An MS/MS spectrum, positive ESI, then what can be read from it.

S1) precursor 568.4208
55.055 62 C4H7+
67.055 55 C5H7+
69.035 56 C4H5O+
69.071 69 C5H9+
81.071 100 C6H9+
93.071 77 C7H9+
95.086 62 C7H11+
119.932 44
121.102 66 C9H13+
197.113 43
268.793 44
293.004 47
485.289 51
528.840 56
Annotation: Ion formula probably C32H58NO7+. Energy setting: 27.5.

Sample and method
Organism listed for the study: Ginkgo biloba
MS platform: Q Exactive
Data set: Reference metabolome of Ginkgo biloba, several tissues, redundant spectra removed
